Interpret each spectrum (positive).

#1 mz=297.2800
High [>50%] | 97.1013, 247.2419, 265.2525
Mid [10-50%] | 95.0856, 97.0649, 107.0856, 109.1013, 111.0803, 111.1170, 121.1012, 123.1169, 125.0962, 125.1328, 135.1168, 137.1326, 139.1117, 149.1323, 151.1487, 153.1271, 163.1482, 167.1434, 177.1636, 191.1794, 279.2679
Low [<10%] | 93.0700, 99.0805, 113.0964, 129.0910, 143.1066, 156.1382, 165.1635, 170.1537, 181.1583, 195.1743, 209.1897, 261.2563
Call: Ion C19H37O2+, likely [M+H]+ of C19H36O2; structure open. Likely class: Fatty Acyls. RT 27.8 min.
Peak formulas, by exact mass: 93.0700 C7H9+ | 95.0856 C7H11+ | 97.0649 C6H9O+ | 97.1013 C7H13+ | 99.0805 C6H11O+ | 107.0856 C8H11+ | 109.1013 C8H13+ | 111.0803 C7H11O+ | 111.1170 C8H15+ | 113.0964 C7H13O+ | 121.1012 C9H13+ | 123.1169 C9H15+ | 125.0962 C8H13O+ | 125.1328 C9H17+ | 129.0910 C7H13O2+ | 135.1168 C10H15+ | 137.1326 C10H17+ | 139.1117 C9H15O+ | 143.1066 C8H15O2+ | 149.1323 C11H17+ | 151.1487 C11H19+ | 153.1271 C10H17O+ | 163.1482 C12H19+ | 165.1635 C12H21+ | 167.1434 C11H19O+ | 181.1583 C12H21O+ | 195.1743 C13H23O+ | 209.1897 C14H25O+ (loss of C5H12O) | 247.2419 C18H31+ (loss of CH6O2) | 261.2563 C19H33+ (loss of 2 H2O) | 265.2525 C18H33O+ (loss of CH4O) | 279.2679 C19H35O+ (loss of H2O)

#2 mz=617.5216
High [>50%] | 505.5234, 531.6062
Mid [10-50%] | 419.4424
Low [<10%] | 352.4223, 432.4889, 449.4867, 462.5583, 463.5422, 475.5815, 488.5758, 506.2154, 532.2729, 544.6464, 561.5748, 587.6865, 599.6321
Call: Likely inorganic or metal-containing ion. RT 28.1 min.

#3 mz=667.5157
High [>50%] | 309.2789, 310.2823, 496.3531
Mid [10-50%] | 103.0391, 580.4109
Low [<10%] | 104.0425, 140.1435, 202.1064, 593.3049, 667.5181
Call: Likely inorganic or metal-containing ion. This scan alone may not settle the call. RT 27.6 min.

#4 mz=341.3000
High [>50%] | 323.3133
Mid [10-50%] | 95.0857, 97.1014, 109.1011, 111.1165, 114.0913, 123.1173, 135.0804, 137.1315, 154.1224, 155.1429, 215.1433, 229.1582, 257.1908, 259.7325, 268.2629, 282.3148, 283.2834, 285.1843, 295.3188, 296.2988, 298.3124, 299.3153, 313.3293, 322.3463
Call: Small ions: 123.1173 C9H15+, 111.1165 C8H15+, 109.1011 C8H13+, 97.1014 C7H13+, 95.0857 C7H11+. RT 27.8 min.

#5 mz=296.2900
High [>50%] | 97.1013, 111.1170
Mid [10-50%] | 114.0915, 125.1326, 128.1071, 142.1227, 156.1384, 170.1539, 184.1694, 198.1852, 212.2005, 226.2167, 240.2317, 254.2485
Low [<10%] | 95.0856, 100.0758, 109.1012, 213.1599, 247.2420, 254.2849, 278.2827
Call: Small ions: 95.0856 C7H11+. RT 27.9 min.

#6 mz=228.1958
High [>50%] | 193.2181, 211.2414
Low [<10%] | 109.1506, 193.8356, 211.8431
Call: Ion formula C13H26NO2+; adduct and structure open. This scan alone may not settle the call. Some main peaks are unassigned, so the spectrum may be mixed. RT 27.5 min.

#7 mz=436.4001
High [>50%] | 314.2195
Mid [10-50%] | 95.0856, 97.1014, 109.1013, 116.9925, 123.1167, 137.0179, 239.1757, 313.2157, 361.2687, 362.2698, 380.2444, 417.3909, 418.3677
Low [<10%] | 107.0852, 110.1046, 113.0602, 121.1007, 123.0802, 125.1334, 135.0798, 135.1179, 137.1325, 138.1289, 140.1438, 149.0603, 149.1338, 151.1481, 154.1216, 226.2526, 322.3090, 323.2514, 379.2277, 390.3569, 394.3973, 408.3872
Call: Small ions: 151.1481 C11H19+, 140.1438 C9H18N+, 137.1325 C10H17+, 135.1179 C10H15+, 125.1334 C9H17+, 123.1167 C9H15+, 121.1007 C9H13+, 113.0602 C6H9O2+, 109.1013 C8H13+, 107.0852 C8H11+, 97.1014 C7H13+, 95.0856 C7H11+. RT 27.8 min.

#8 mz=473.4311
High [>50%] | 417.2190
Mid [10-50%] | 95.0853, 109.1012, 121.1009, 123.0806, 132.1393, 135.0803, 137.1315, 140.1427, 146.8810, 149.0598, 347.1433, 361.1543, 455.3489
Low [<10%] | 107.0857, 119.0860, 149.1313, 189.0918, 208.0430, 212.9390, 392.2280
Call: Small ions: 140.1427 C9H18N+, 132.1393 C7H18NO+, 121.1009 C9H13+, 119.0860 C9H11+, 109.1012 C8H13+, 107.0857 C8H11+, 95.0853 C7H11+. RT 27.6 min.

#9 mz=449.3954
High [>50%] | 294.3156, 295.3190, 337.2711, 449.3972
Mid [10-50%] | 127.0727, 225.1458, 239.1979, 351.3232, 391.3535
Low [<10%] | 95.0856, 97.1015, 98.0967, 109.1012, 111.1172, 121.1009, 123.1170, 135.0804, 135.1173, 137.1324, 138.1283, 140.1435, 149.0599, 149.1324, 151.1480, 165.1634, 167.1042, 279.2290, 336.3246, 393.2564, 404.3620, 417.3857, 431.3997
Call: Small ions: 140.1435 C9H18N+, 123.1170 C9H15+, 109.1012 C8H13+, 95.0856 C7H11+. RT 27.9 min.

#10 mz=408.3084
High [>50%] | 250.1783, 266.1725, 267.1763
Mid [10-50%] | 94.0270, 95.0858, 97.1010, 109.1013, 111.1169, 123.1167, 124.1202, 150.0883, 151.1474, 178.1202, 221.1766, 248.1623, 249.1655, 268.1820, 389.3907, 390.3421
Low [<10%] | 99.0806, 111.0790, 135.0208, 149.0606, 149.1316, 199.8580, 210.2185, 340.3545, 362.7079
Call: Tentative composition C24H42NO4+. This scan alone may not settle the call. RT 27.5 min.

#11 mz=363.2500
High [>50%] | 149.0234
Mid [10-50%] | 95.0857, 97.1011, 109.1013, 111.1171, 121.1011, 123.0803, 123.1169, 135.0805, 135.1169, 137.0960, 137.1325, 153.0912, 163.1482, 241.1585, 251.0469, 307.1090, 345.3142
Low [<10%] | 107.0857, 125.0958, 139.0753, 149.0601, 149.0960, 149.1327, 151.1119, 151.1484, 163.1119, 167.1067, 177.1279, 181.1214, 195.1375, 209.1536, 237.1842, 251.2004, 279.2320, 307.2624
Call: Tentative composition C22H35O4+. This scan alone may not settle the call. RT 28.0 min.
Peak formulas, by exact mass: 95.0857 C7H11+ | 97.1011 C7H13+ | 107.0857 C8H11+ | 109.1013 C8H13+ | 111.1171 C8H15+ | 121.1011 C9H13+ | 123.0803 C8H11O+ | 123.1169 C9H15+ | 125.0958 C8H13O+ | 135.0805 C9H11O+ | 135.1169 C10H15+ | 137.0960 C9H13O+ | 137.1325 C10H17+ | 139.0753 C8H11O2+ | 149.0234 C8H5O3+ | 149.0601 C9H9O2+ | 149.0960 C10H13O+ | 149.1327 C11H17+ | 151.1119 C10H15O+ | 151.1484 C11H19+ | 153.0912 C9H13O2+ | 163.1119 C11H15O+ | 163.1482 C12H19+ | 167.1067 C10H15O2+ | 177.1279 C12H17O+ | 181.1214 C11H17O2+ | 195.1375 C12H19O2+ | 209.1536 C13H21O2+ | 237.1842 C15H25O2+ | 251.2004 C16H27O2+ | 279.2320 C18H31O2+ (loss of C4H4O2) | 307.2624 C20H35O2+ (loss of C2O2)

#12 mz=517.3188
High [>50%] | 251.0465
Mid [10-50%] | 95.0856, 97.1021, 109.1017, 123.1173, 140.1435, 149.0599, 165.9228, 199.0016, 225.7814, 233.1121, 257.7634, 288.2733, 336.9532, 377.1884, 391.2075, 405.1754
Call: Small ions: 140.1435 C9H18N+, 123.1173 C9H15+, 109.1017 C8H13+, 97.1021 C7H13+, 95.0856 C7H11+. RT 27.9 min.

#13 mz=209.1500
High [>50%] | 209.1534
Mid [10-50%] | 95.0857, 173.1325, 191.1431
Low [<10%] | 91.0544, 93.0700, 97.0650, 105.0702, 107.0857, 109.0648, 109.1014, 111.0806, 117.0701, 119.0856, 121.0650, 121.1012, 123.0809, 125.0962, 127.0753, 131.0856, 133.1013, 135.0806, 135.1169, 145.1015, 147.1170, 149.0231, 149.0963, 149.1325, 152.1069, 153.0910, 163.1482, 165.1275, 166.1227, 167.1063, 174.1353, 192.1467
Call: No annotation. RT 27.5 min.

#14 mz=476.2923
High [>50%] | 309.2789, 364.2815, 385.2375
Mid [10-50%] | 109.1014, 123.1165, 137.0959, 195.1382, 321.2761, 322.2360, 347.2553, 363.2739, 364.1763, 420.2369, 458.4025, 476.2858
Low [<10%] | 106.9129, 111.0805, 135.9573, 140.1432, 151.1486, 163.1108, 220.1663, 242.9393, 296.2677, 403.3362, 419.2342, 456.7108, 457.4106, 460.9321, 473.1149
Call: Small ions: 151.1486 C11H19+, 140.1432 C9H18N+, 123.1165 C9H15+, 109.1014 C8H13+. RT 28.0 min.

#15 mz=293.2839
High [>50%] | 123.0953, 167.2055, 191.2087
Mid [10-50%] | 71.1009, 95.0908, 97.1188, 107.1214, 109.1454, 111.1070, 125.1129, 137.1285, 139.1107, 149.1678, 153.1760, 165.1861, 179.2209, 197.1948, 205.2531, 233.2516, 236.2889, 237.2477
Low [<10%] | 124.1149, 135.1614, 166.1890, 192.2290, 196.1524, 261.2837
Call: Ion formula C20H37O+; adduct and structure open. This scan alone may not settle the call. Some main peaks are unassigned, so the spectrum may be mixed. RT 27.9 min.

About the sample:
Source: Homo sapiens
Instrument: LTQ Orbitrap Velos
Treatment: icMERS-CoV infection
Method: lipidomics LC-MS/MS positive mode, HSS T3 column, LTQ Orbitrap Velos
Time: 12 h
Material: primary human airway epithelial cells
Data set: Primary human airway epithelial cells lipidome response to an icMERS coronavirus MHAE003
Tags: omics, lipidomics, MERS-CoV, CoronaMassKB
